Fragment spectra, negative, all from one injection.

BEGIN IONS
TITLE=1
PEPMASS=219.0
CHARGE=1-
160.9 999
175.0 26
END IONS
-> The ion is C8H5Cl2O3-. A better scan would help confirm this. RT 10.4 min. Energy setting: 35.

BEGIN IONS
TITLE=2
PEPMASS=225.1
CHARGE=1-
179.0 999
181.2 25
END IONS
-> Best ion formula, uncertain: C7H13O8-. This ion alone may not settle the call. RT 10.3 min. Energy setting: 35.

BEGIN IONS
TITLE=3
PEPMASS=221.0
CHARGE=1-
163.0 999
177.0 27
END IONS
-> The ion is C8H5Cl2O3-. What was isolated is the M+2 isotope of that ion. RT 10.3 min. Energy setting: 35.

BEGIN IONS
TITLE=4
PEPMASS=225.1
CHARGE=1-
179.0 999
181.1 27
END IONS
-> Best ion formula, uncertain: C7H13O8-. This ion alone may not settle the call. RT 10.4 min. Energy setting: 35.

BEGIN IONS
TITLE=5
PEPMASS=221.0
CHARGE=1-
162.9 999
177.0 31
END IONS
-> [M-H]- of C8H6Cl2O3; best candidate, uncertain: 2,4-Dichlorophenoxyacetic acid, O=C(O)COc1ccc(Cl)cc1Cl. Class: Benzene and substituted derivatives. What was isolated is the M+2 isotope of that ion. RT 10.5 min. Energy setting: 35.

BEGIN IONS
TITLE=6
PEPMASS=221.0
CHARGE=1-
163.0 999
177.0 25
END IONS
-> Best ion formula, uncertain: C8H5Cl2O3-. What was isolated is the M+2 isotope of that ion. RT 10.5 min. Energy setting: 35.

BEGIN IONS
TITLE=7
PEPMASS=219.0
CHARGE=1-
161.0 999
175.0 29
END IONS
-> [M-H]- of C8H6Cl2O3; best candidate, uncertain: 2,4-Dichlorophenoxyacetic acid, O=C(O)COc1ccc(Cl)cc1Cl. RT 10.4 min. Energy setting: 35.

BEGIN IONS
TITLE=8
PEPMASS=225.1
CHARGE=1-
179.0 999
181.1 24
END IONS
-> Best ion formula, uncertain: C7H13O8-. This ion alone may not settle the call. RT 10.4 min. Energy setting: 35.

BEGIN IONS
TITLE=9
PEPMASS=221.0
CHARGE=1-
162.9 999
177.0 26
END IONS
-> [M-H]- of C8H6Cl2O3; best candidate, uncertain: 2,4-Dichlorophenoxyacetic acid, O=C(O)COc1ccc(Cl)cc1Cl. Class: Benzene and substituted derivatives. What was isolated is the M+2 isotope of that ion. RT 10.4 min. Energy setting: 35.

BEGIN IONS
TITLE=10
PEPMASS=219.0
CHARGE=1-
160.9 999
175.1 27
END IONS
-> Best ion formula, uncertain: C8H5Cl2O3-. RT 10.5 min. Energy setting: 35.

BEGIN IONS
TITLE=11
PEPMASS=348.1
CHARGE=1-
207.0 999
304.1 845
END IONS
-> [M-H]- of C16H19N3O4S; a weak lead is Ampicillin, CC1(C)SC2C(NC(=O)C(N)c3ccccc3)C(=O)N2C1C(=O)O or something close to it. A better scan would help confirm this. RT 10.3 min. Energy setting: 35.
Candidates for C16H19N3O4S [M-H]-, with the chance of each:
- Ampicillin, CC1(C)SC2C(NC(=O)C(N)c3ccccc3)C(=O)N2C1C(=O)O (0.54)
- Penicillin T, CC1(C)SC2C(NC(=O)Cc3ccc(N)cc3)C(=O)N2C1C(=O)O (0.04)
- not listed (0.42)

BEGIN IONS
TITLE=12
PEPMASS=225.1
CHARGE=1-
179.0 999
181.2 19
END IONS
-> Best ion formula, uncertain: C7H13O8-. This ion alone may not settle the call. RT 10.4 min. Energy setting: 35.

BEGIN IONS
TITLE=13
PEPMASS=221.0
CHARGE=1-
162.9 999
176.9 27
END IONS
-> Best ion formula, uncertain: C8H5Cl2O3-. What was isolated is the M+2 isotope of that ion. RT 10.4 min. Energy setting: 35.

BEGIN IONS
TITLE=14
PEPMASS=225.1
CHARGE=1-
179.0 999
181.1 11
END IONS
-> Best ion formula, uncertain: C7H13O8-. This ion alone may not settle the call. RT 10.5 min. Energy setting: 35.

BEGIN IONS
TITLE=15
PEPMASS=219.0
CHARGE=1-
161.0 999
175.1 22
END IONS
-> Best ion formula, uncertain: C8H5Cl2O3-. RT 10.4 min. Energy setting: 35.

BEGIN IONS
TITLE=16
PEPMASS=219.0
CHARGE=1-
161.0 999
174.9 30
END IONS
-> [M-H]- of C8H6Cl2O3; best candidate, uncertain: 2,4-Dichlorophenoxyacetic acid, O=C(O)COc1ccc(Cl)cc1Cl. Class: Benzene and substituted derivatives. RT 10.3 min. Energy setting: 35.
Candidates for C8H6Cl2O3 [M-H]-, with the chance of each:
- 2,4-Dichlorophenoxyacetic acid, O=C(O)COc1ccc(Cl)cc1Cl (0.53)
- 3,4-dichlorophenoxyacetic acid, O=C(O)COc1ccc(Cl)c(Cl)c1 (0.04)
- not listed (0.43)

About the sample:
Listed for the study as a whole: Jatropha curcas, blank sample
Mass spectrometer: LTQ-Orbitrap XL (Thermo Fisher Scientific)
This injection: dev stage: stage 1 (female flower-buds); tissue: fruit; isolate: KDRI2022_SE15_JC0001; organism: Jatropha curcas
Dataset: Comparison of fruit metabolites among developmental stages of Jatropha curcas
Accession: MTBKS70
